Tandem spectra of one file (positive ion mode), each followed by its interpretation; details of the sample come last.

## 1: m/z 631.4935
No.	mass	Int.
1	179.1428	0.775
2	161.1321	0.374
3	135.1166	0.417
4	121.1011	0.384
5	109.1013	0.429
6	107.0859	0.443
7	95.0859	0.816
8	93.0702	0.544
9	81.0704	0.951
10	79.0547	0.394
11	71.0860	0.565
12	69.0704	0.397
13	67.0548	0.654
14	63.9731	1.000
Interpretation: By mass alone: 161.1321 C12H17+, 135.1166 C10H15+, 121.1011 C9H13+, 109.1013 C8H13+, 107.0859 C8H11+, 95.0859 C7H11+, 93.0702 C7H9+, 81.0704 C6H9+, 79.0547 C6H7+, 71.0860 C5H11+, 69.0704 C5H9+, 67.0548 C5H7+. Retention time: 531 s.

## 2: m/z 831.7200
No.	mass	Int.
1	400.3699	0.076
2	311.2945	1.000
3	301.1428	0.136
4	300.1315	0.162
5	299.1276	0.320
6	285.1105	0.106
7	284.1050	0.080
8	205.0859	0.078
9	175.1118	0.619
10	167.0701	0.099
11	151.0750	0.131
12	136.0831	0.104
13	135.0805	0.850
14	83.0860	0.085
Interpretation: By mass alone: 135.0805 C9H11O+, 83.0860 C6H11+. Retention time: 535 s.

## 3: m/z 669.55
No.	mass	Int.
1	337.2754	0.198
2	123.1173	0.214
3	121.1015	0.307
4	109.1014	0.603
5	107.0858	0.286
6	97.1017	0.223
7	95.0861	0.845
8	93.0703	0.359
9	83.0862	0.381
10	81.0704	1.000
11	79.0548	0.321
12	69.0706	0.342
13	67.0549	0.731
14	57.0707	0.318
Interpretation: Best ion formula, uncertain: C39H74NO7+. Retention time: 539 s.

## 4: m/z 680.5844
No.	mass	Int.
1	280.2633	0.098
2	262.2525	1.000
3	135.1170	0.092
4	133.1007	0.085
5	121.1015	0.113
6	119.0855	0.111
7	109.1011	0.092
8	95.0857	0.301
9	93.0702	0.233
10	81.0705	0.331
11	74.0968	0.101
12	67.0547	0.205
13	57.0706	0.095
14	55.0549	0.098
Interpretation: By mass alone: 135.1170 C10H15+, 133.1007 C10H13+, 121.1015 C9H13+, 119.0855 C9H11+, 109.1011 C8H13+, 95.0857 C7H11+, 93.0702 C7H9+, 81.0705 C6H9+, 74.0968 C4H12N+, 67.0547 C5H7+, 57.0706 C4H9+, 55.0549 C4H7+. Retention time: 545 s.

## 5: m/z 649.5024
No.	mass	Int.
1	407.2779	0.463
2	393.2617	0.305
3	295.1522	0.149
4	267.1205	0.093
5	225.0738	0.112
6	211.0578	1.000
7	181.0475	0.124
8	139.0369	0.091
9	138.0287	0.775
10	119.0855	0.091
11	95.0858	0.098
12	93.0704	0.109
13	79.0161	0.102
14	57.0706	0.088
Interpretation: By mass alone: 119.0855 C9H11+, 95.0858 C7H11+, 93.0704 C7H9+, 57.0706 C4H9+. Retention time: 558 s.

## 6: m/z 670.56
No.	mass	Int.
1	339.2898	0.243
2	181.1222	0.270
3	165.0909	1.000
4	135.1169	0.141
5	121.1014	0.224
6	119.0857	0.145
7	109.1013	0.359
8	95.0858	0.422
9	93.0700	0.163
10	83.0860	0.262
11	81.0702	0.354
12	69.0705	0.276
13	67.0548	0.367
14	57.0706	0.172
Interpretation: By mass alone: 135.1169 C10H15+, 121.1014 C9H13+, 119.0857 C9H11+, 109.1013 C8H13+, 95.0858 C7H11+, 93.0700 C7H9+, 83.0860 C6H11+, 81.0702 C6H9+, 69.0705 C5H9+, 67.0548 C5H7+, 57.0706 C4H9+. Retention time: 563 s.

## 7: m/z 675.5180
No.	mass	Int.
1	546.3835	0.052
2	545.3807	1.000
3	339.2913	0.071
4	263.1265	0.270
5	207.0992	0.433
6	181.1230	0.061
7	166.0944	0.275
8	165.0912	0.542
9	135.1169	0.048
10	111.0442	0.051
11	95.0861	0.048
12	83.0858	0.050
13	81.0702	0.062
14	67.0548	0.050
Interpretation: By mass alone: 111.0442 C6H7O2+, 83.0858 C6H11+, 81.0702 C6H9+. Retention time: 564 s.

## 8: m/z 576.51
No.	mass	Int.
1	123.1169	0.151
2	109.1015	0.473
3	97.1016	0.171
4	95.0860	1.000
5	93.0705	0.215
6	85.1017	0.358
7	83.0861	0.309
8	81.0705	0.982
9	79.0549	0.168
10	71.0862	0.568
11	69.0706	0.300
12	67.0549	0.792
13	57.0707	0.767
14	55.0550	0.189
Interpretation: By mass alone: 123.1169 C9H15+, 109.1015 C8H13+, 97.1016 C7H13+, 95.0860 C7H11+, 93.0705 C7H9+, 85.1017 C6H13+, 83.0861 C6H11+, 81.0705 C6H9+, 79.0549 C6H7+, 71.0862 C5H11+, 69.0706 C5H9+, 67.0549 C5H7+, 57.0707 C4H9+, 55.0550 C4H7+. Retention time: 569 s.

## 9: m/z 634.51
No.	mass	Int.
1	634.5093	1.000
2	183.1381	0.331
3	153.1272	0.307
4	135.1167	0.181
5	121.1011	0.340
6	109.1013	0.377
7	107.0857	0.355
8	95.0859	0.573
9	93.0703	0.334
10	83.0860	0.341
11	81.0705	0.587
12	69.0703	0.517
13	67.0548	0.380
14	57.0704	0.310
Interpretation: By mass alone: 135.1167 C10H15+, 121.1011 C9H13+, 109.1013 C8H13+, 107.0857 C8H11+, 95.0859 C7H11+, 93.0703 C7H9+, 83.0860 C6H11+, 81.0705 C6H9+, 69.0703 C5H9+, 67.0548 C5H7+, 57.0704 C4H9+. Retention time: 570 s.

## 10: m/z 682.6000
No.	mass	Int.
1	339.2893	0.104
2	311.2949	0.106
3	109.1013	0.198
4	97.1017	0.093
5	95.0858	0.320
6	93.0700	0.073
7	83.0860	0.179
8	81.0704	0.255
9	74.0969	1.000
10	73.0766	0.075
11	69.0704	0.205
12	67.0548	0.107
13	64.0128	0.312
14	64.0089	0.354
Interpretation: By mass alone: 109.1013 C8H13+, 97.1017 C7H13+, 95.0858 C7H11+, 93.0700 C7H9+, 83.0860 C6H11+, 81.0704 C6H9+, 74.0969 C4H12N+, 73.0766 C3H9N2+, 69.0704 C5H9+, 67.0548 C5H7+. Retention time: 571 s.

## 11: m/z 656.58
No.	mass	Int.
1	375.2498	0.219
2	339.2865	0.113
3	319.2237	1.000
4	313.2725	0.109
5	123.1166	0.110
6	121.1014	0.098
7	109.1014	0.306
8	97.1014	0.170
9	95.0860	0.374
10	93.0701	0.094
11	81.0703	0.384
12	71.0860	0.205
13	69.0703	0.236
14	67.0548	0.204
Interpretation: By mass alone: 123.1166 C9H15+, 121.1014 C9H13+, 109.1014 C8H13+, 97.1014 C7H13+, 95.0860 C7H11+, 93.0701 C7H9+, 81.0703 C6H9+, 71.0860 C5H11+, 69.0703 C5H9+, 67.0548 C5H7+. Retention time: 572 s.

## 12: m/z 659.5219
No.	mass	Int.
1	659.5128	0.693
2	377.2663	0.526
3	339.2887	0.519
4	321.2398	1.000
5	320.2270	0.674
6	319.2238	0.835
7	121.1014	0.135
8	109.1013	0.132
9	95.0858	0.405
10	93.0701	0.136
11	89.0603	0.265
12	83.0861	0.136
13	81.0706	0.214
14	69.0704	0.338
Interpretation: By mass alone: 121.1014 C9H13+, 109.1013 C8H13+, 95.0858 C7H11+, 93.0701 C7H9+, 89.0603 C4H9O2+, 83.0861 C6H11+, 81.0706 C6H9+, 69.0704 C5H9+. Often a marker: 89.0603 (polyethylene glycol unit); isomers are possible. Retention time: 574 s.

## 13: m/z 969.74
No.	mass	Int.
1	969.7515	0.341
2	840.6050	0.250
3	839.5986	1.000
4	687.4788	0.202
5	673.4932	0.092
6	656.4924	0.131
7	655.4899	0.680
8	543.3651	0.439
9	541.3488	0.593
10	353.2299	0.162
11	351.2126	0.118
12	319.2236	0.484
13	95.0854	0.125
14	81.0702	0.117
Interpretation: By mass alone: 95.0854 C7H11+, 81.0702 C6H9+. Retention time: 617 s.

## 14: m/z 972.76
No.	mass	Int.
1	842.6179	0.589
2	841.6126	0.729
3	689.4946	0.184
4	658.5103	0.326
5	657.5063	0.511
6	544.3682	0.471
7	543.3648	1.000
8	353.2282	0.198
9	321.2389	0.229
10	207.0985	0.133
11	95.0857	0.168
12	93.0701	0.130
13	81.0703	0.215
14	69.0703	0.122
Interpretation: By mass alone: 95.0857 C7H11+, 93.0701 C7H9+, 81.0703 C6H9+, 69.0703 C5H9+. Retention time: 617 s.

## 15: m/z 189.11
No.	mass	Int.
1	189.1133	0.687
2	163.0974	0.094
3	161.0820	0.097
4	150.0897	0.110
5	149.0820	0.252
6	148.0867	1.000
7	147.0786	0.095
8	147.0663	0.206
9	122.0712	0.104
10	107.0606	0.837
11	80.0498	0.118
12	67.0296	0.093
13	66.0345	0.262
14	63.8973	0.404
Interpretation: By mass alone: 122.0712 C6H8N3+, 107.0606 C6H7N2+, 80.0498 C5H6N+, 67.0296 C3H3N2+, 66.0345 C4H4N+. Retention time: 624 s.

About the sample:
Source: Euphorbiaceae
Instrument: Q-Exactive Plus
Preparation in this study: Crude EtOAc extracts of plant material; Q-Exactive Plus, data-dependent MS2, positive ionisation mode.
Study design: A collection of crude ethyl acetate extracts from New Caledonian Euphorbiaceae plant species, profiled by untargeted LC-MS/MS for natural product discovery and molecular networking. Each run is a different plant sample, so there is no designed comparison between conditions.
Material: plant crude extract
Extract: ethyl acetate
Method: Q-Exactive Plus, ddMS2, positive mode
Setting: New Caledonia
Project: New Caledonian Euphorbiaceae part1
MassIVE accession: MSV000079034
